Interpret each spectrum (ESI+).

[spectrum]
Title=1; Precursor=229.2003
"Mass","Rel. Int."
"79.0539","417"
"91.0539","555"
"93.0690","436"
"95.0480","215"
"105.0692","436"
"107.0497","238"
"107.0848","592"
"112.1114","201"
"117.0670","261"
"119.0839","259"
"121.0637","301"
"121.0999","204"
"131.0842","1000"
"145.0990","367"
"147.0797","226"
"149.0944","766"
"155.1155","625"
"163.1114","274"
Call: Small ions: 112.1114 C7H14N+. It comes off at 3.1 min.

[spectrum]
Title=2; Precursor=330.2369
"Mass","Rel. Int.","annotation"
"70.0657","56","C4H8N+"
"72.0808","823","C4H10N+"
"86.0964","257","C5H12N+"
"110.0699","118","C5H8N3+"
"120.0796","242","C8H10N+"
"123.0427","108","C7H7O2+"
"129.1004","99","C6H13N2O+"
"130.0860","60","C6H12NO2+"
"132.0993","103","C6H14NO2+ (loss of C10H18N2O2)"
"149.0589","64","C9H9O2+ (loss of C7H23N3O2)"
"171.1477","1000","C9H19N2O+ (loss of C7H13NO3)"
"172.1530","105",""
"175.0859","54","C10H11N2O+ (loss of C6H21NO3)"
"175.1173","54",""
"185.1628","112","C10H21N2O+ (loss of C6H11NO3)"
"199.1409","63","C10H19N2O2+ (loss of C6H13NO2)"
"231.1670","162","C11H23N2O3+ (loss of C5H9NO)"
"268.0943","77",""
Call: C16H32N3O4+; most likely C16H31N3O4 as [M+H]+. No structure assigned. A better scan would help confirm this. It comes off at 3.1 min.

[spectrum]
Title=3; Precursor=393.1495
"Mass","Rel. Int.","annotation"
"204.0863","72",""
"216.0862","1000",""
"217.0900","140",""
"230.1020","130",""
"240.0865","493",""
"241.0898","104",""
"246.0973","113",""
"268.0813","71",""
"272.1122","59",""
"300.1071","597","C14H14N5O3+ (loss of C2H7NO3)"
"301.1106","103",""
Call: Tentatively COC(=O)NC(C(=O)OC)C(O)Cc1c(C)nc2n(C)c3nc[nH]c3c(=O)n12 (C16H20N6O6, [M+H]+). Class: Carboxylic acids and derivatives. It comes off at 3.0 min.
Ranked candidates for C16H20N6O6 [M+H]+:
COC(=O)NC(C(=O)OC)C(O)Cc1c(C)nc2n(C)c3nc[nH]c3c(=O)n12, p=66%
COC(=O)NC(CC(O)c1c(C)nc2n(C)c3nc[nH]c3c(=O)n12)C(=O)OC (in silico), p=3%
not listed, p=31%

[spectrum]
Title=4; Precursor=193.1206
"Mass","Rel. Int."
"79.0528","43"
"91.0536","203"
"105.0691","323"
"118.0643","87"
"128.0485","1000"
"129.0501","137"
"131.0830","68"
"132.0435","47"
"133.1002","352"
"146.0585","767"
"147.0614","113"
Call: Ion formula C12H17O2+; adduct and structure open. Some main peaks are unassigned, so the spectrum may be mixed. It comes off at 3.1 min.

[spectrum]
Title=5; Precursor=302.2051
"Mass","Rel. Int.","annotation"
"84.0801","56","C5H10N+"
"86.0961","1000","C5H12N+"
"110.0698","81","C5H8N3+ (loss of C9H20O4)"
"119.0721","41",""
"120.0799","76","C8H10N+ (loss of C6H18N2O4)"
"124.0504","47","C5H6N3O+ (loss of C9H22O3)"
"132.1015","184","C6H14NO2+ (loss of C8H14N2O2)"
"143.1161","539","C7H15N2O+ (loss of C7H13NO3)"
"162.0545","55","C9H8NO2+ (loss of C5H20N2O2)"
"171.1120","46","C8H15N2O2+ (loss of C6H13NO2)"
"189.1212","102","C8H17N2O3+ (loss of C6H11NO)"
"213.0422","50",""
"245.0786","90",""
Call: C14H28N3O4+; most likely C14H27N3O4 as [M+H]+. No structure assigned. A better scan would help confirm this. It comes off at 3.2 min.

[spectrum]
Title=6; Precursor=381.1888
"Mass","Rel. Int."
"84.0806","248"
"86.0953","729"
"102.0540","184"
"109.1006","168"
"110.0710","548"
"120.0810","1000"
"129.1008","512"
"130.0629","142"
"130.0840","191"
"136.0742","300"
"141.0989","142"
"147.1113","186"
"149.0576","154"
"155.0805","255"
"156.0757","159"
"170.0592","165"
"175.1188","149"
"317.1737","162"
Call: Neutral losses: CH2O2 + H2O to 317.1737. Small ions: 102.0540 C4H8NO2+, 86.0953 C5H12N+, 84.0806 C5H10N+. It comes off at 3.2 min.

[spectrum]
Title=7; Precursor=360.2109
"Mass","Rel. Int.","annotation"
"72.0805","498","C4H10N+"
"84.0434","254","C4H6NO+"
"84.0798","448","C5H10N+"
"86.0963","1000","C5H12N+"
"110.0703","634","C5H8N3+"
"116.0694","327","C5H10NO2+"
"120.0796","708","C8H10N+"
"129.1005","524","C6H13N2O+"
"132.0992","284",""
"136.0749","509","C8H10NO+"
"143.1164","713","C7H15N2O+"
"147.1096","215",""
"159.0906","216","C10H11N2+"
"170.0582","264","C11H8NO+ (loss of C5H22N2O5)"
"197.1266","401","C10H17N2O2+ (loss of C6H13NO4)"
"201.1206","309","C9H17N2O3+ (loss of C7H13NO3)"
"216.1222","303","C10H18NO4+ (loss of C6H12N2O2)"
"243.1312","413","C11H19N2O4+ (loss of C5H11NO2)"
Call: C16H30N3O6+; most likely C16H29N3O6 as [M+H]+. No structure assigned. A better scan would help confirm this. It comes off at 3.0 min.
Ranked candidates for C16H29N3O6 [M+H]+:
Val-Glu-Leu, CC(C)CC(NC(=O)C(CCC(=O)O)NC(=O)C(N)C(C)C)C(=O)O, p=11%
Val-Glu-Ile, CCC(C)C(NC(=O)C(CCC(=O)O)NC(=O)C(N)C(C)C)C(=O)O, p=4%
Glu-Val-Leu, CC(C)CC(NC(=O)C(NC(=O)C(N)CCC(=O)O)C(C)C)C(=O)O, p=4%
not listed, p=81%

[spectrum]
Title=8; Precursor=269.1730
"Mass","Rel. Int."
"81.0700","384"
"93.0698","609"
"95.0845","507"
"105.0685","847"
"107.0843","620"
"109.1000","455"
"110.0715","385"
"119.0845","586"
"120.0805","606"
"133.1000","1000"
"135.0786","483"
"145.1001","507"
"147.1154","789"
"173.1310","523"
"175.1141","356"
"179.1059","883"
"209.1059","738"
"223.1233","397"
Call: Small ions: 120.0805 C8H10N+, 93.0698 C7H9+, 81.0700 C6H9+. It comes off at 3.0 min.

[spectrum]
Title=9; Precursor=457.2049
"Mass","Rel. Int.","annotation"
"86.0964","211","C5H12N+"
"120.0797","539","C8H10N+"
"130.0844","166","C6H12NO2+"
"136.0747","1000","C8H10NO+"
"159.0889","138","C10H11N2+"
"166.0847","322","C9H12NO2+"
"201.0535","196","C12H9O3+"
"202.0849","354","C12H12NO2+"
"206.1160","149","C12H16NO2+"
"222.1095","129",""
"245.0425","154",""
"246.1221","604","C13H16N3O2+"
"247.1062","630","C13H15N2O3+"
"264.1314","230","C13H18N3O3+ (loss of C10H11NO3)"
"274.1161","127","C14H16N3O3+ (loss of C9H13NO3)"
"323.0897","354","C19H15O5+ (loss of C4H14N4O)"
"422.1578","207",""
"439.1924","166","C23H27N4O5+ (loss of H2O)"
Call: [M+H]+ of C23H28N4O6; probably Gln-Tyr-Phe, NC(=O)CCC(N)C(=O)NC(Cc1ccc(O)cc1)C(=O)NC(Cc1ccccc1)C(=O)O or a near isomer. Class: Polypeptides. It comes off at 3.1 min.
Ranked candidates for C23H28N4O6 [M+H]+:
Gln-Tyr-Phe, NC(=O)CCC(N)C(=O)NC(Cc1ccc(O)cc1)C(=O)NC(Cc1ccccc1)C(=O)O, p=77%
not listed, p=23%

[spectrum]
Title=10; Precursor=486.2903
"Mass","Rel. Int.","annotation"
"70.0659","244","C4H8N+"
"86.0963","319","C5H12N+"
"110.0703","185","C5H8N3+"
"120.0797","321","C8H10N+"
"129.1008","261","C6H13N2O+"
"130.0841","186",""
"136.0740","260","C8H10NO+"
"147.1121","240","C6H15N2O2+"
"157.0980","197",""
"157.1323","237","C8H17N2O+"
"169.1318","321","C9H17N2O+"
"177.0539","184","C10H9O3+"
"181.0583","207",""
"185.0901","222","C8H13N2O3+"
"185.1265","180","C9H17N2O2+"
"197.1268","207","C10H17N2O2+"
"215.1371","1000","C10H19N2O3+"
"262.1390","248","C10H20N3O5+"
Call: C22H40N5O7+; most likely C22H39N5O7 as [M+H]+. No structure assigned. Class: Polypeptides. A better scan would help confirm this. It comes off at 3.0 min.

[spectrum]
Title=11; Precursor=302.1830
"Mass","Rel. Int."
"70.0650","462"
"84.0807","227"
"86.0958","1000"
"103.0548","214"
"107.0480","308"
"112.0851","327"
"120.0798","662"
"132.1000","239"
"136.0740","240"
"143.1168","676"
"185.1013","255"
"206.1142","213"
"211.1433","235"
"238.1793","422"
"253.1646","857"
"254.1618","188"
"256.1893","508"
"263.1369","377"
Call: Small ions: 86.0958 C5H12N+, 84.0807 C5H10N+, 70.0650 C4H8N+. It comes off at 3.2 min.

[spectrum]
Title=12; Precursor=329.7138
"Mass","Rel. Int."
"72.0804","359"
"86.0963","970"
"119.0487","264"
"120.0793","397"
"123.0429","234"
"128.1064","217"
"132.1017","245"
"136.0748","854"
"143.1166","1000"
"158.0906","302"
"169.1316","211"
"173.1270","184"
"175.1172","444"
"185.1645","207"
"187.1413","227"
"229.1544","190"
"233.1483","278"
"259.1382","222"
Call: Small ions: 86.0963 C5H12N+, 72.0804 C4H10N+. It comes off at 2.9 min.

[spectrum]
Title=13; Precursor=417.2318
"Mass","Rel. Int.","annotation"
"72.0809","288","C4H10N+"
"84.0802","357","C5H10N+"
"86.0958","1000","C5H12N+"
"110.0698","910","C5H8N3+"
"120.0796","967","C8H10N+"
"129.1009","360","C6H13N2O+"
"130.0846","295","C6H12NO2+"
"136.0739","676","C8H10NO+"
"137.0459","356","C5H5N4O+"
"143.1164","303","C7H15N2O+"
"156.0759","568","C6H10N3O2+"
"172.0712","293","C6H10N3O3+"
"173.1274","331","C8H17N2O2+"
"175.1159","343","C6H15N4O2+"
"191.0683","321","C11H11O3+"
"236.1272","533","C13H18NO3+ (loss of C5H15N3O4)"
"253.1540","332","C13H21N2O3+ (loss of C5H12N2O4)"
"415.1494","667",""
Call: Best ion formula, uncertain: C18H33N4O7+. This spectrum alone may not be enough to confirm it. It comes off at 3.2 min.

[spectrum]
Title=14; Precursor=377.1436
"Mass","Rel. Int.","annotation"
"84.0804","73","C5H10N+"
"86.0958","172","C5H12N+"
"110.0699","133","C5H8N3+"
"120.0809","143","C8H10N+"
"128.0696","108","C6H10NO2+"
"129.1006","132","C6H13N2O+"
"130.0847","72","C6H12NO2+"
"136.0736","161",""
"147.1129","107","C6H15N2O2+"
"149.0726","102",""
"172.0858","208","C10H10N3+"
"201.1228","70","C9H17N2O3+ (loss of C8H4N2O3)"
"205.0996","81",""
"216.0755","83","C11H10N3O2+ (loss of C6H11NO4)"
"228.0464","87",""
"243.0858","1000",""
"244.0891","120",""
"377.1435","213","C17H21N4O6+ (precursor)"
Call: Tentatively Riboflavin, Cc1cc2nc3c(=O)[nH]c(=O)nc-3n(CC(O)C(O)C(O)CO)c2cc1C (C17H20N4O6, [M+H]+). Class: Pteridines and derivatives. It comes off at 3.1 min.
Ranked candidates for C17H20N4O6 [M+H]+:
Riboflavin, Cc1cc2nc3c(=O)[nH]c(=O)nc-3n(CC(O)C(O)C(O)CO)c2cc1C, p=58%
Cc1ccc2c(nc3c(=O)[nH]c(=O)nc-3n2CC(O)C(O)C(O)CO)c1C, p=7%
Cc1cc2nc3[nH]c(=O)n(CC(O)C(O)C(O)CO)c(=O)c3nc2cc1C, p=3%
not listed, p=32%

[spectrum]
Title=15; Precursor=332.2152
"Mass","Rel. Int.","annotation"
"86.0966","399","C5H12N+"
"110.0694","124","C5H8N3+"
"120.0796","453","C8H10N+"
"123.0438","343","C7H7O2+"
"128.1060","141","C7H14NO+"
"136.0730","72",""
"145.0634","272","C10H9O+ (loss of C5H21N3O4)"
"149.0582","471","C9H9O2+ (loss of C6H21N3O3)"
"160.0851","81","C9H10N3+ (loss of C6H20O5)"
"161.0581","242","C10H9O2+ (loss of C5H21N3O3)"
"173.1273","1000","C8H17N2O2+ (loss of C7H13NO3)"
"174.1291","79",""
"175.1182","85",""
"179.0688","193","C10H11O3+ (loss of C5H19N3O2)"
"187.0733","129",""
"255.1022","139",""
"279.0999","211",""
"297.1095","84",""
Call: C15H30N3O5+; most likely C15H29N3O5 as [M+H]+. No structure assigned. A better scan would help confirm this. It comes off at 3.2 min.

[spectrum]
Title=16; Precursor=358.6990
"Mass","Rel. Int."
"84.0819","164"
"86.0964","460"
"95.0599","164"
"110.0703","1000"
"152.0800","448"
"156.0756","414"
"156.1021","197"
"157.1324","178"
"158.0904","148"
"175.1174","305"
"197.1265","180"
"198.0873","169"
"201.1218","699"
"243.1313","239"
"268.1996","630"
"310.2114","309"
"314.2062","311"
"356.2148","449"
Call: Small ions: 86.0964 C5H12N+, 84.0819 C5H10N+. It comes off at 3.0 min.

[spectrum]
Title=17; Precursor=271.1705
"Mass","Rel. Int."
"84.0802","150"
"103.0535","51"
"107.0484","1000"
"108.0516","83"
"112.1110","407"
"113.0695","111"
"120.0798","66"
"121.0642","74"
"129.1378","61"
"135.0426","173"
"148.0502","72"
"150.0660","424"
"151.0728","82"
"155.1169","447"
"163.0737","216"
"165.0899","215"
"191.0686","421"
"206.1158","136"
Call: Small ions: 129.1378 C7H17N2+, 112.1110 C7H14N+, 84.0802 C5H10N+. It comes off at 3.1 min.

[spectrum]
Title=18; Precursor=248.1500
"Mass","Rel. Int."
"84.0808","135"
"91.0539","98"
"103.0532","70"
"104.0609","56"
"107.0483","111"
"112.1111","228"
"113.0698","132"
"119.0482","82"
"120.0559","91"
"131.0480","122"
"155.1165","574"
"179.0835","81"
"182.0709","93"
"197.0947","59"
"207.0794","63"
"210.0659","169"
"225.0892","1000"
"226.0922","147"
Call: Small ions: 112.1111 C7H14N+, 84.0808 C5H10N+. It comes off at 3.0 min.

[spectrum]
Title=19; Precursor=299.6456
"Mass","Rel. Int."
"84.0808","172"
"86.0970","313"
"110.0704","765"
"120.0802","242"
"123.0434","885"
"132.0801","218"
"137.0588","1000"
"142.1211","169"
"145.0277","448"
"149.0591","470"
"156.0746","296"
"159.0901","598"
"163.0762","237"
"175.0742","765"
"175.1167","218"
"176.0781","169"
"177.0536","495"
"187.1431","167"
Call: Small ions: 86.0970 C5H12N+, 84.0808 C5H10N+. It comes off at 3.0 min.

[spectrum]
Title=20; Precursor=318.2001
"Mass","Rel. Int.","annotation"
"70.0653","301","C4H8N+"
"72.0812","249","C4H10N+"
"84.0807","243","C5H10N+"
"86.0957","685","C5H12N+"
"104.0514","194",""
"110.0698","528","C5H8N3+"
"113.0695","1000","C5H9N2O+"
"120.0796","576","C8H10N+ (loss of C6H18N2O5)"
"129.1016","237","C6H13N2O+ (loss of C8H15NO4)"
"130.0845","365","C6H12NO2+ (loss of C8H16N2O3)"
"132.1008","410","C6H14NO2+ (loss of C8H14N2O3)"
"136.0744","242","C8H10NO+ (loss of C6H18N2O4)"
"146.0593","414","C9H8NO+ (loss of C5H20N2O4)"
"159.0906","414","C10H11N2+ (loss of C4H17NO5)"
"159.1130","181","C7H15N2O2+ (loss of C7H13NO3)"
"161.0737","177",""
"173.1269","303","C8H17N2O2+ (loss of C6H11NO3)"
"219.1331","304","C9H19N2O4+ (loss of C5H9NO)"
Call: Best ion formula, uncertain: C14H28N3O5+. It comes off at 2.9 min.

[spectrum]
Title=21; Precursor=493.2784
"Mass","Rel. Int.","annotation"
"86.0958","87","C5H12N+"
"112.1104","61","C7H14N+"
"119.0486","87","C8H7O+"
"120.0796","62","C8H10N+"
"136.0744","73","C8H10NO+"
"155.1167","268","C8H15N2O+"
"214.1903","74","C11H24N3O+"
"229.1543","72","C11H21N2O3+"
"229.2007","205","C11H25N4O+"
"251.0689","188","C16H11O3+"
"265.0840","749","C17H13O3+"
"266.0874","139",""
"322.1422","65","C20H20NO3+ (loss of C8H17N3O)"
"450.2364","70","C26H32N3O4+ (loss of C2H5N)"
"464.2525","114","C27H34N3O4+ (loss of CH3N)"
"466.2653","99","C27H36N3O4+ (loss of HCN)"
"478.2686","70",""
"493.2779","1000","C28H37N4O4+ (precursor)"
Call: [M+H]+ of C28H36N4O4; a weak lead is O=C1CC2NCCCNCCCCN(CCCN1)C(=O)C1c3c(cccc32)OC1c1ccc(O)cc1 or something close to it. It comes off at 3.2 min.
Ranked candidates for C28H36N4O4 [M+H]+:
O=C1C2c3cc(ccc3OC2c2ccc(O)cc2)C2CC(O)=NCCCN1CCCCNCCCN2, p=27%
O=C1CC2NCCCNCCCCN(CCCN1)C(=O)C=Cc1ccc(O)c(c1)Oc1ccc2cc1, p=15%
O=C1CC2NCCCNCCCCN(CCCN1)C(=O)C1c3c(cccc32)OC1c1ccc(O)cc1, p=14%
not listed, p=44%

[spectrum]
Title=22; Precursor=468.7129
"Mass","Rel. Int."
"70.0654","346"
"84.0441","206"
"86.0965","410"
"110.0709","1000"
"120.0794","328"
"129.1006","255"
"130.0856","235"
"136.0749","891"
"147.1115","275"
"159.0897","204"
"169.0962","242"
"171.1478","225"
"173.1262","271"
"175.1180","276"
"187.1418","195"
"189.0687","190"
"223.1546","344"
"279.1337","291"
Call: Small ions: 86.0965 C5H12N+, 70.0654 C4H8N+. It comes off at 3.0 min.

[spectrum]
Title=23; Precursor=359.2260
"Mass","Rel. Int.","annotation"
"70.0651","267","C4H8N+"
"84.0797","286","C5H10N+"
"86.0960","1000","C5H12N+"
"110.0707","489","C5H8N3+"
"116.0684","226",""
"120.0806","333","C8H10N+"
"129.0997","225","C6H13N2O+"
"138.0910","209","C8H12NO+"
"141.1003","482","C7H13N2O+"
"166.0843","471","C9H12NO2+ (loss of C7H19N3O3)"
"175.1162","204","C6H15N4O2+ (loss of C10H16O3)"
"183.1107","498","C9H15N2O2+ (loss of C7H16N2O3)"
"187.1061","312","C8H15N2O3+ (loss of C8H16N2O2)"
"200.1385","300","C9H18N3O2+ (loss of C7H13NO3)"
"206.1145","272",""
"212.0905","578","C10H14NO4+ (loss of C6H17N3O)"
"228.1313","271","C10H18N3O3+ (loss of C6H13NO2)"
"229.1169","323","C10H17N2O4+ (loss of C6H14N2O)"
Call: Best ion formula, uncertain: C16H31N4O5+. A better scan would help confirm this. It comes off at 3.2 min.
Ranked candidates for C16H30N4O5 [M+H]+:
Leu-Asn-Ile, CCC(C)C(NC(=O)C(CC(N)=O)NC(=O)C(N)CC(C)C)C(=O)O, p=11%
Ile-Asn-Ile, CCC(C)C(N)C(=O)NC(CC(N)=O)C(=O)NC(C(=O)O)C(C)CC, p=7%
Ile-Asn-Leu, CCC(C)C(N)C(=O)NC(CC(N)=O)C(=O)NC(CC(C)C)C(=O)O, p=4%
Leu-Asn-Leu, CC(C)CC(N)C(=O)NC(CC(N)=O)C(=O)NC(CC(C)C)C(=O)O, p=4%
not listed, p=74%

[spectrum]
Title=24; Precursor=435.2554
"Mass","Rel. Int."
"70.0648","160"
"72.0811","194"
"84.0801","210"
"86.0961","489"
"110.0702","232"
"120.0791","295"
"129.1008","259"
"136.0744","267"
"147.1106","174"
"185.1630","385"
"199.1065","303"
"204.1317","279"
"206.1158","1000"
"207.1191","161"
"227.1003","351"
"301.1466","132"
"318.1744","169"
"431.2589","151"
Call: Small ions: 147.1106 C6H15N2O2+, 86.0961 C5H12N+, 84.0801 C5H10N+, 72.0811 C4H10N+, 70.0648 C4H8N+. It comes off at 3.1 min.

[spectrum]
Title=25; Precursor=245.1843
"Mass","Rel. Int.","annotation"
"72.0810","645","C4H10N+ (loss of C8H15NO3)"
"84.0808","357","C5H10N+ (loss of C7H15NO3)"
"86.0962","760","C5H12N+ (loss of C7H13NO3)"
"91.0538","350","C7H7+ (loss of C5H18N2O3)"
"109.0650","168","C7H9O+ (loss of C5H16N2O2)"
"112.1124","637","C7H14N+ (loss of C5H11NO3)"
"117.0322","242","C8H5O+ (loss of C4H20N2O2)"
"118.0408","291",""
"119.0489","330","C8H7O+ (loss of C4H18N2O2)"
"119.0844","593","C9H11+ (loss of C3H14N2O3)"
"120.0551","520",""
"133.1002","191","C10H13+ (loss of C2H12N2O3)"
"137.0937","341","C9H13O+ (loss of C3H12N2O2)"
"146.0347","746",""
"146.1159","830","C7H16NO2+ (loss of C5H9NO)"
"155.1161","1000","C8H15N2O+ (loss of C4H10O2)"
"168.1377","195","C10H18NO+ (loss of C2H7NO2)"
"225.0897","479",""
Call: Best ion formula, uncertain: C12H25N2O3+. A better scan would help confirm this. It comes off at 3.2 min.

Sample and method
Organism: Mus musculus
MS platform: maXis
Preparation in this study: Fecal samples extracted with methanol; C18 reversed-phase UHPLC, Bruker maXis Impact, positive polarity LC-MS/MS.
Material: feces
Method: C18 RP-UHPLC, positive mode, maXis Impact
Extract: methanol
Dataset: SEED Mouse Fecal
